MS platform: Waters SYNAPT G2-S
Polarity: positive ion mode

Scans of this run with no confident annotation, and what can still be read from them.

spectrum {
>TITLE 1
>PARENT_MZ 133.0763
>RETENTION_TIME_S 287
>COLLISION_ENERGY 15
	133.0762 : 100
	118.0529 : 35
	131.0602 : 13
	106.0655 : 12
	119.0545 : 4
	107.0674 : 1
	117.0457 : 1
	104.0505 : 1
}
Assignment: [M+H]+ of C8H8N2; a weak lead is 5-Methylbenzimidazole, Cc1ccc2nc[nH]c2c1 or something close to it. Estimated probability 0.50.
Candidates for C8H8N2 [M+H]+, with the chance of each: 5-Methylbenzimidazole, Cc1ccc2nc[nH]c2c1: 0.41; 4-methyl-1H-benzimidazole, Cc1cccc2[nH]cnc12: 0.08; none of these: 0.51
Annotated peaks: 133.0762 C8H9N2+ (precursor); 118.0529 C7H6N2+•; 106.0655 C7H8N+ loss of HCN

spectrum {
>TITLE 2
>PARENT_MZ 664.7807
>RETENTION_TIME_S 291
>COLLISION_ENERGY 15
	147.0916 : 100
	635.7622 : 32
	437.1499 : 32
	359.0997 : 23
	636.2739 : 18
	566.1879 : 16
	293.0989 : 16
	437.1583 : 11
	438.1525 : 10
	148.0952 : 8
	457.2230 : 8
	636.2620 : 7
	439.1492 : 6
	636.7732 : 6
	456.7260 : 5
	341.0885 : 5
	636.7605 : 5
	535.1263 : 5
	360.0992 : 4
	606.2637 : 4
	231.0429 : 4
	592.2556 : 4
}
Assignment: Likely multiply charged ion. This ion alone may not settle the call. Estimated probability 0.90. The spectrum may be mixed.

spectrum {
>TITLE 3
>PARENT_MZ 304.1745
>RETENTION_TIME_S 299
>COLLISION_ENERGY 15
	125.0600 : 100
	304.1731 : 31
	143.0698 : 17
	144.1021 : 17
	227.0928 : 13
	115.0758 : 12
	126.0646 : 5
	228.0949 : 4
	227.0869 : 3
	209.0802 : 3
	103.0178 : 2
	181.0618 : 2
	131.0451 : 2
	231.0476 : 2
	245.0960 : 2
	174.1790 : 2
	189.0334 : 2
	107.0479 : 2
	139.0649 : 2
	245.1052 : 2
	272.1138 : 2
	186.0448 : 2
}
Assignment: Likely the lipid CAR 7:1;O2 (C14H25NO6, [M+H]+). Estimated probability 0.73.
Annotated peaks: 304.1731 C14H26NO6+ (precursor); 227.0928 C11H15O5+ loss of C3H11NO; 144.1021 C7H14NO2+; 143.0698 C7H11O3+; 125.0600 C7H9O2+; 115.0758 C6H11O2+

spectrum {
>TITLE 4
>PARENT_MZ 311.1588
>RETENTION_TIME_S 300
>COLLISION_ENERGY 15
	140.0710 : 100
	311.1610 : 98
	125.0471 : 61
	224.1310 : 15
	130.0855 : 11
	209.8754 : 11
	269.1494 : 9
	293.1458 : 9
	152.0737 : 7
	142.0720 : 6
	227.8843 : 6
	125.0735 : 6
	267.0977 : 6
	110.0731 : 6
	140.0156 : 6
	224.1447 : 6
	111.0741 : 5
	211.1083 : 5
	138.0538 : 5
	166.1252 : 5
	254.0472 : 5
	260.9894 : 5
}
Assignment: Ranked ion formulas (unconfirmed): C15H23N2O5+ (score 0.82, explains 49%). The first would be C15H22N2O5 as [M+H]+. Assuming C15H23N2O5+: fragment formulas: 269.1494 C13H21N2O4+, 267.0977 C12H15N2O5+, 211.1083 C10H15N2O3+, 140.0710 C7H10NO2+. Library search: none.

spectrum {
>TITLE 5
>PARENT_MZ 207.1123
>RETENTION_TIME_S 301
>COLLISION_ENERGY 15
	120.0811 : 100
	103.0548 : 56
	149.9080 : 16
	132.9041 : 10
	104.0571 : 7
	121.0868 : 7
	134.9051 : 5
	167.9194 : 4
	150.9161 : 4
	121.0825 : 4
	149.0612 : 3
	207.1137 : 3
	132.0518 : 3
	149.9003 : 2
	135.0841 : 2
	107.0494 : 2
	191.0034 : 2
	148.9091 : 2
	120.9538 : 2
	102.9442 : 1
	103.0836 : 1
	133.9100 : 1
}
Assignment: Tentative composition C11H15N2O2+. Likely class: Carboxylic acids and derivatives. Estimated probability 0.62.
Annotated peaks: 207.1137 C11H15N2O2+ (precursor); 120.0811 C8H10N+ loss of C3H5NO2; 103.0548 C8H7+

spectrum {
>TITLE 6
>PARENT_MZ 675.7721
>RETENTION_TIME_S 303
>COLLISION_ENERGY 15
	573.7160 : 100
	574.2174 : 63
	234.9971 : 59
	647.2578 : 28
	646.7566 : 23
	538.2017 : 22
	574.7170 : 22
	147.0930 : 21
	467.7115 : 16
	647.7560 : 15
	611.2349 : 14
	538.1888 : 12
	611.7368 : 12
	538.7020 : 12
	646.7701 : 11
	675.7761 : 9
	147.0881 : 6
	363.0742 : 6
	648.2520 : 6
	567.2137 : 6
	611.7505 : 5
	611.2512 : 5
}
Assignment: Likely multiply charged ion. This ion alone may not settle the call. Estimated probability 0.90.

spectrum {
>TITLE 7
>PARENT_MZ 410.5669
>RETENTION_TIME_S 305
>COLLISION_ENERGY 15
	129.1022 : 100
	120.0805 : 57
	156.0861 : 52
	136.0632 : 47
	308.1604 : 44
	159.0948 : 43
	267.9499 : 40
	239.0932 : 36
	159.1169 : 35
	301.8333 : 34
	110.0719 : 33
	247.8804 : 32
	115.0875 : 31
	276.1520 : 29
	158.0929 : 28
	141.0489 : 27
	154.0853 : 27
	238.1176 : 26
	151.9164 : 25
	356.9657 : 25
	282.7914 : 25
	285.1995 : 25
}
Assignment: Small ions: 159.1169 C12H15+, 158.0929 C6H12N3O2+, 120.0805 C8H10N+, 115.0875 C5H11N2O+. Commonly read as 120.0805 (phenylalanine immonium), though other structures fit. No formula scored well. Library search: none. The spectrum may be mixed.

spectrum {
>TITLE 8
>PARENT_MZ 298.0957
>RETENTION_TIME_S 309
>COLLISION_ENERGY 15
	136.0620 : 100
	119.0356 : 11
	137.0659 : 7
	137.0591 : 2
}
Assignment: Likely 5'-methylthioadenosine, CSCC1OC(n2cnc3c(N)ncnc32)C(O)C1O (C11H15N5O3S, [M+H]+). Estimated probability 0.73.
Candidates for C11H15N5O3S [M+H]+, with the chance of each: 5'-methylthioadenosine, CSCC1OC(n2cnc3c(N)ncnc32)C(O)C1O: 0.73; none of these: 0.27
Annotated peaks: 136.0620 C5H6N5+ protonated adenine; 119.0356 C5H3N4+

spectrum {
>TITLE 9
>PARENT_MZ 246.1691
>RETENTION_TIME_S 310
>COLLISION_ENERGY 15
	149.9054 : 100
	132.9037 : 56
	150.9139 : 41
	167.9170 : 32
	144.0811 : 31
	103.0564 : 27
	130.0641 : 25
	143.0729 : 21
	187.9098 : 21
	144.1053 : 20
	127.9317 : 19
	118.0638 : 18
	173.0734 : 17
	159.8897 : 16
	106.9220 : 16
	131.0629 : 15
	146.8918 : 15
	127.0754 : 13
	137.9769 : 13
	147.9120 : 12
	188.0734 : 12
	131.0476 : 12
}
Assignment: Tentative composition C12H24NO4+. Much of the strong signal is not assigned to this ion.

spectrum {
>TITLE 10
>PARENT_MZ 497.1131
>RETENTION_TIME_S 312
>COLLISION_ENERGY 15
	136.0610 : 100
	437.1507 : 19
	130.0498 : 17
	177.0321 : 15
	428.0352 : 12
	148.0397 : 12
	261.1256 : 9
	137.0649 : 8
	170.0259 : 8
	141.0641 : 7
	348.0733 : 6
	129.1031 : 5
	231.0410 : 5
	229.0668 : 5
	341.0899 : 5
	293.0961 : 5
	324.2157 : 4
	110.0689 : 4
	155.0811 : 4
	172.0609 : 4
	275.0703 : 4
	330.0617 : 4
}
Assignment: Likely multiply charged ion. This ion alone may not settle the call. Estimated probability 0.90. The spectrum may be mixed.

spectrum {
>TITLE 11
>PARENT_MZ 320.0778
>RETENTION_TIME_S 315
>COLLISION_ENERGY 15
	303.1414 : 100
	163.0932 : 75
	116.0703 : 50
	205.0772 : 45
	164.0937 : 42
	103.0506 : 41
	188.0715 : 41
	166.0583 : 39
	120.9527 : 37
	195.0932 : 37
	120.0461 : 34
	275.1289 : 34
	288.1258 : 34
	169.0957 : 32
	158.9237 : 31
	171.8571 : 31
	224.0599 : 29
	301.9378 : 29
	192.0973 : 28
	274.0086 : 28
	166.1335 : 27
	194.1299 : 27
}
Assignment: Composition C11H15N5NaO3S+; not identified further. This ion alone may not settle the call.

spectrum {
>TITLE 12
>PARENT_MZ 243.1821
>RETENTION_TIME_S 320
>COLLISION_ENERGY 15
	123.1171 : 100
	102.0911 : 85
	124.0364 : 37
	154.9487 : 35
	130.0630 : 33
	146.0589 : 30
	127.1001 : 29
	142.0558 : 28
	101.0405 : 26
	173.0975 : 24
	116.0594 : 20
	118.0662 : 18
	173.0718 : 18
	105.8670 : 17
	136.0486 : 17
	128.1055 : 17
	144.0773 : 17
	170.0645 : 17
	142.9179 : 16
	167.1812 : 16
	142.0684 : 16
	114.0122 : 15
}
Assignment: Small ions: 123.1171 C9H15+. No formula scored well. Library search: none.

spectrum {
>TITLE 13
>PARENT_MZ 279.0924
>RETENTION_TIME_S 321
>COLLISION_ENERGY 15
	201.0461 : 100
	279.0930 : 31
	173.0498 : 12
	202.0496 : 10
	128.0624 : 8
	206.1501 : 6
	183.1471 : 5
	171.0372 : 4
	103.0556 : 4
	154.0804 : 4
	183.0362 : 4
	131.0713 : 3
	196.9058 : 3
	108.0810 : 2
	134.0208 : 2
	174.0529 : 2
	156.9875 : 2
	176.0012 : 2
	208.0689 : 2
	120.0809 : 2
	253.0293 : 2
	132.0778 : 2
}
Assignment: Tentatively Triphenylphosphine oxide, O=P(c1ccccc1)(c1ccccc1)c1ccccc1 (C18H15OP, [M+H]+). Likely class: Benzene and substituted derivatives. This scan alone may not settle the call. Estimated probability 0.54. The spectrum may be mixed.
Candidates for C18H15OP [M+H]+, with the chance of each: Triphenylphosphine oxide, O=P(c1ccccc1)(c1ccccc1)c1ccccc1: 0.54; none of these: 0.46
Annotated peaks: 279.0930 C18H16OP+ (precursor); 201.0461 C12H10OP+ loss of C6H6

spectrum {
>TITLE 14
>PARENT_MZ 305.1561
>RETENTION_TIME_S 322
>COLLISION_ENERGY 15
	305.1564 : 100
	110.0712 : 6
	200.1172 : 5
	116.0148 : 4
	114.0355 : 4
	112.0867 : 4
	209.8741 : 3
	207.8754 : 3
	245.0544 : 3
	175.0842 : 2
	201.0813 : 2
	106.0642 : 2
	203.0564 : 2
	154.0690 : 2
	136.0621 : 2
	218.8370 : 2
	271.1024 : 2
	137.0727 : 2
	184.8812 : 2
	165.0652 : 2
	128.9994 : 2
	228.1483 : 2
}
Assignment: Small ions: 136.0621 C5H6N5+, 112.0867 C5H10N3+, 110.0712 C5H8N3+. Commonly read as 136.0621 (protonated adenine), 110.0712 (histidine immonium), though other structures fit. No formula scored well. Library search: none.

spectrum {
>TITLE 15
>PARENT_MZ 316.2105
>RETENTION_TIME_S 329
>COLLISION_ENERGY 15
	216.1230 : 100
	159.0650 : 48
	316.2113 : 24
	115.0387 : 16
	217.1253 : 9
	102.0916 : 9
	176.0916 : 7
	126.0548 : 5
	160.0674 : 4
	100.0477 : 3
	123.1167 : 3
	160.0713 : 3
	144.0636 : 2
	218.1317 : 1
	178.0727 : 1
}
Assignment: [M+H]+ of C16H29NO5; a weak lead is COC(=O)CCC(=O)OCCN1C(C)(C)CC(O)CC1(C)C or something close to it. Estimated probability 0.52.
Candidates for C16H29NO5 [M+H]+, with the chance of each: COC(=O)CCC(=O)OCCN1C(C)(C)CC(O)CC1(C)C: 0.50; C=C(CC(=O)OC)OOCCN1C(C)(C)CC(O)CC1(C)C: 0.06; COC(=O)CCC(=O)OCCN1C(C)(C)CCC(O)C1(C)C: 0.03; none of these: 0.41
Annotated peaks: 316.2113 C16H30NO5+ (precursor); 216.1230 C10H18NO4+; 176.0916 C7H14NO4+; 159.0650 C7H11O4+; 126.0548 C6H8NO2+; 115.0387 C5H7O3+; 102.0916 C5H12NO+
